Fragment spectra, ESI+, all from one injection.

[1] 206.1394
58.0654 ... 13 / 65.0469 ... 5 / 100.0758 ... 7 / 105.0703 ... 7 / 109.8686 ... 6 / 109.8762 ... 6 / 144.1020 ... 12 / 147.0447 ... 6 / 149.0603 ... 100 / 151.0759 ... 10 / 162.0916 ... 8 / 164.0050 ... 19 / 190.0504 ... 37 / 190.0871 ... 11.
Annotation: Ion formula probably C9H20NO4+. Some main peaks are unassigned, so the spectrum may be mixed. Retention time: 5.2 min.

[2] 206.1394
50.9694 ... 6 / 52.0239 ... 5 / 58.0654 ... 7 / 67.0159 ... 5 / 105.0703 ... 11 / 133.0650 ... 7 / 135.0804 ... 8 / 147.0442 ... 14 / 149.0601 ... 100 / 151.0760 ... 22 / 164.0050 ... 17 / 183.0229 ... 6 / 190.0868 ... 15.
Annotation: The ion is C9H20NO4+. A better scan would help confirm this. Some main peaks are unassigned, so the spectrum may be mixed. Retention time: 5.2 min.

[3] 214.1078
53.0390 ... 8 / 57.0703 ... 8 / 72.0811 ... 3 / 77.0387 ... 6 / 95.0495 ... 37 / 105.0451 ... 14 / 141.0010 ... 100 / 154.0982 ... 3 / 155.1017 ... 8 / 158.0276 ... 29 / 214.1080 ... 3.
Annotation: Ion formula probably C10H16NO4+. This spectrum alone may not be enough to confirm it. Some main peaks are unassigned, so the spectrum may be mixed. Retention time: 5.1 min.

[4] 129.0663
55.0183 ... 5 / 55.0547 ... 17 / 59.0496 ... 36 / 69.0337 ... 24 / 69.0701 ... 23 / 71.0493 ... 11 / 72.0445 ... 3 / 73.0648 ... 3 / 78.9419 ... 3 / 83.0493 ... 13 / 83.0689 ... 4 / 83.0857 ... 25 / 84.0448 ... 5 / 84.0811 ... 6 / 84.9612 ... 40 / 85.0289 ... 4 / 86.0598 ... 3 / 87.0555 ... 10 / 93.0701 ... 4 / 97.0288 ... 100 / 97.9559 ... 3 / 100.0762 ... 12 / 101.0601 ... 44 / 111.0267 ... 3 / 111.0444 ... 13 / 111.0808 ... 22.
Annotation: The ion is C5H9N2O2+. Retention time: 5.1 min.

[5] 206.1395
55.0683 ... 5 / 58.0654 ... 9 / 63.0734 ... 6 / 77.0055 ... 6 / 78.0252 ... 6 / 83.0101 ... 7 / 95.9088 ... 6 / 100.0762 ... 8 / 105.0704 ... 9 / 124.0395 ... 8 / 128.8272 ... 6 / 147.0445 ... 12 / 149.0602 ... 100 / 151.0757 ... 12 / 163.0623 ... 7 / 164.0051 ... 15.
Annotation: The ion is C9H20NO4+. A better scan would help confirm this. Some main peaks are unassigned, so the spectrum may be mixed. Retention time: 5.1 min.

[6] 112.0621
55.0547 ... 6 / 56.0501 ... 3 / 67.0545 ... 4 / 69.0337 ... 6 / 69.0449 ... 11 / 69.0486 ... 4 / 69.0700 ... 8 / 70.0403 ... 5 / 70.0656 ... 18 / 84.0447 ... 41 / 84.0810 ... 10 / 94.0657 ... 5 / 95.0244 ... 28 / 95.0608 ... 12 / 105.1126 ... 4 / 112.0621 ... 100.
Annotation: The ion is C3H6N5+. Retention time: 5.3 min.

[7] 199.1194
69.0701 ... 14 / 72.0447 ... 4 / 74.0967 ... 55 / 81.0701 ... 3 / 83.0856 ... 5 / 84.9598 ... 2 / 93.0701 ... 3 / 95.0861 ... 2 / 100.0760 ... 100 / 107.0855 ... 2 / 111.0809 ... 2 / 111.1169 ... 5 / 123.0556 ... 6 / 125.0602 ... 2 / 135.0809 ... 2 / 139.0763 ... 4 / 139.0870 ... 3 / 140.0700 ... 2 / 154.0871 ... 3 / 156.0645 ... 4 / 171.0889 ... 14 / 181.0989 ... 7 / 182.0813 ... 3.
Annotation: C8H15N4O2+; most likely C8H14N4O2 as [M+H]+. No structure assigned. Retention time: 5.2 min.
Peaks: m/z 171.0889 C6H11N4O2+ | m/z 123.0556 C6H7N2O+ | m/z 100.0760 C5H10NO+ | m/z 83.0856 C6H11+ | m/z 74.0967 C4H12N+ | m/z 69.0701 C5H9+

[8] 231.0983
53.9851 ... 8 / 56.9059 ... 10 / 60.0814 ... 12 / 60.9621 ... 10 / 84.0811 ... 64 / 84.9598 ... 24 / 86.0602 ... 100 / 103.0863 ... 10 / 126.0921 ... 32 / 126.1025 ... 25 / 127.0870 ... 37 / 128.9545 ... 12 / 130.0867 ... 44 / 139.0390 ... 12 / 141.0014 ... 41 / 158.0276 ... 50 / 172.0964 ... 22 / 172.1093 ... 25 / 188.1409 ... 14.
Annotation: The ion is C9H15N2O5+. A better scan would help confirm this. Retention time: 5.2 min.
Peaks: m/z 172.0964 C8H14NO3+ | m/z 139.0390 C7H7O3+ | m/z 130.0867 C6H12NO2+ | m/z 127.0870 C6H11N2O+ | m/z 126.0921 C7H12NO+ | m/z 103.0863 C4H11N2O+ | m/z 86.0602 C4H8NO+ | m/z 84.0811 C5H10N+ | m/z 60.0814 C3H10N+

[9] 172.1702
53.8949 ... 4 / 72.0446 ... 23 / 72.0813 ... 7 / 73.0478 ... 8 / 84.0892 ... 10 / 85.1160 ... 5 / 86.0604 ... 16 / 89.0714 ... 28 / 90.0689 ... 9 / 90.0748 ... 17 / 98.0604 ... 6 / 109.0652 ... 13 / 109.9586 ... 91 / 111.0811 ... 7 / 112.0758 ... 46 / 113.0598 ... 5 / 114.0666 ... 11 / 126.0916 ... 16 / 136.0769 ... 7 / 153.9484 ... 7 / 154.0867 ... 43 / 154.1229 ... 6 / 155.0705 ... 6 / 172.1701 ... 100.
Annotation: Ion formula probably C10H22NO+. A better scan would help confirm this. Retention time: 5.3 min.

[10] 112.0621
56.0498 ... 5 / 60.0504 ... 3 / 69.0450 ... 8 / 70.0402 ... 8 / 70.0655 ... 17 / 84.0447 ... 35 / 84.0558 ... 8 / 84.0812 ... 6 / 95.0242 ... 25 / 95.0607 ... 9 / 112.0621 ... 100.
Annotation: The ion is C3H6N5+. Retention time: 5.2 min.

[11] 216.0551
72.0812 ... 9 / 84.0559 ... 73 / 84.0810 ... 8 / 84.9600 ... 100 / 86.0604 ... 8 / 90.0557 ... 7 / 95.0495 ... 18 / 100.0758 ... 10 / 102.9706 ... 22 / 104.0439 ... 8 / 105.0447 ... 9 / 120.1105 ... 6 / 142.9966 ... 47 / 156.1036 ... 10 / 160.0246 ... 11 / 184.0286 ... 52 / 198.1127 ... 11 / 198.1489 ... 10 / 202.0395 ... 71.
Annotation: Losses from the precursor: CH4O to 184.0286. Low-mass fragments fit 105.0447 C6H5N2+, 100.0758 C5H10NO+, 95.0495 C6H7O+, 86.0604 C4H8NO+, 84.0810 C5H10N+, 84.0559 C3H6N3+, 72.0812 C4H10N+. Retention time: 5.1 min.

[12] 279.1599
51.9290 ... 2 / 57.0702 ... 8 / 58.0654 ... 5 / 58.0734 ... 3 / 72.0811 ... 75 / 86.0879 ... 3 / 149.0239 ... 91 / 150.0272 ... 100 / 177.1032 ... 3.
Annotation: The ion is C16H23O4+. Some main peaks are unassigned, so the spectrum may be mixed. Retention time: 5.2 min.

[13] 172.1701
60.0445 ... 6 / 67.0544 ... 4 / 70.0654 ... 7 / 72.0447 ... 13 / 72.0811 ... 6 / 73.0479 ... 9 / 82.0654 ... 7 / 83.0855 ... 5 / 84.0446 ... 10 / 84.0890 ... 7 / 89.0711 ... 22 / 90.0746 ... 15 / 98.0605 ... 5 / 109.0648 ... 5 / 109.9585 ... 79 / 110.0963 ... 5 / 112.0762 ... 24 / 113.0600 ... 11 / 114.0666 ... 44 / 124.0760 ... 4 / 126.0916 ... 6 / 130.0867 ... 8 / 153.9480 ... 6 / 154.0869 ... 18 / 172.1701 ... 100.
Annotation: Ion formula probably C10H22NO+. A better scan would help confirm this. Retention time: 5.3 min.

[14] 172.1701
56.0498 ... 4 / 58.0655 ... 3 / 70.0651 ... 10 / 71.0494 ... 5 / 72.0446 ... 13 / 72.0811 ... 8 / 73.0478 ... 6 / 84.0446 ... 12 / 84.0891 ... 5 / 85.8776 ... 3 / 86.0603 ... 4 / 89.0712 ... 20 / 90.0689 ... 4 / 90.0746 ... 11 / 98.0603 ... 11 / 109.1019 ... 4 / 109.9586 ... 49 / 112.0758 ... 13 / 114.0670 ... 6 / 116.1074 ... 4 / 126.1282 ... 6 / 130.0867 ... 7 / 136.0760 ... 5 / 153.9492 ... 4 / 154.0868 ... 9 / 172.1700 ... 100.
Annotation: Ion formula probably C10H22NO+. Retention time: 5.2 min.

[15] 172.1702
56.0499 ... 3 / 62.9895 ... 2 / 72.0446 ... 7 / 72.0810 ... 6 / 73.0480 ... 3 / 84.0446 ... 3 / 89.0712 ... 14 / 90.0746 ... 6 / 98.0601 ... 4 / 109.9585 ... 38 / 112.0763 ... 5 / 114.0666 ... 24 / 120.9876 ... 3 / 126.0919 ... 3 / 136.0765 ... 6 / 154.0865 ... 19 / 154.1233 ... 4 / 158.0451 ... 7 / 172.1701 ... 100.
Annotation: Ion formula probably C10H22NO+. A better scan would help confirm this. Retention time: 5.1 min.

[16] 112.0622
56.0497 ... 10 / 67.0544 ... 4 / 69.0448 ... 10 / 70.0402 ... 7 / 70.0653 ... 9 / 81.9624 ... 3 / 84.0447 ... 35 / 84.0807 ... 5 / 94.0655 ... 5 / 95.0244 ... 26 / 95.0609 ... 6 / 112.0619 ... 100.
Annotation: The ion is C3H6N5+. Retention time: 5.1 min.

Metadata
Instrument: Q Exactive
Preparation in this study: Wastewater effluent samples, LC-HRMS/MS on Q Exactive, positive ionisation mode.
Method: positive mode LC-MS/MS Q Exactive
Material: wastewater effluent
Title: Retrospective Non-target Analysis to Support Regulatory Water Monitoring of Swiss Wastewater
Tags: wastewater, wastewater effluent
